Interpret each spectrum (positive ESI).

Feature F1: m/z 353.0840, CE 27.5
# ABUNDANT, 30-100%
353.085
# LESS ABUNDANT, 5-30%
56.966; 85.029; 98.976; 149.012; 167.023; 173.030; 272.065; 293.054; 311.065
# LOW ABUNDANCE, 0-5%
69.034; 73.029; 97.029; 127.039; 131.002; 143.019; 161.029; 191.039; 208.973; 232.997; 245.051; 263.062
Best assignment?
By mass alone: 127.039 C6H7O3+, 97.029 C5H5O2+, 85.029 C4H5O2+, 73.029 C3H5O2+.

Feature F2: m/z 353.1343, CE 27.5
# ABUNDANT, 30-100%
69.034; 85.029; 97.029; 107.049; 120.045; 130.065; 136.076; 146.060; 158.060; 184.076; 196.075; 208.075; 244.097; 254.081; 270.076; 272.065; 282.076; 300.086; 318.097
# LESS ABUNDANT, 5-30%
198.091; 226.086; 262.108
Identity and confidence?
By mass alone: 158.060 C10H8NO+, 146.060 C9H8NO+, 136.076 C8H10NO+, 130.065 C9H8N+, 107.049 C7H7O+, 97.029 C5H5O2+, 85.029 C4H5O2+. Often a marker: 136.076 (tyrosine immonium), 130.065 (indole methylene); isomers are possible.

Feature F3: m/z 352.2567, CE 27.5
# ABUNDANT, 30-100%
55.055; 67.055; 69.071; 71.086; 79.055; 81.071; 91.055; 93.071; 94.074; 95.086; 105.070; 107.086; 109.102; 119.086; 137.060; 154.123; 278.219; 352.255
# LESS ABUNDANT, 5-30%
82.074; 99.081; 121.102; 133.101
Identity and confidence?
By mass alone: 154.123 C9H16NO+, 107.086 C8H11+, 105.070 C8H9+, 95.086 C7H11+, 93.071 C7H9+, 91.055 C7H7+, 81.071 C6H9+, 79.055 C6H7+. Often a marker: 91.055 (benzyl or tropylium); isomers are possible.

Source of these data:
Study organism: Cucurbita moschata
Acquired on: Q Exactive
Study: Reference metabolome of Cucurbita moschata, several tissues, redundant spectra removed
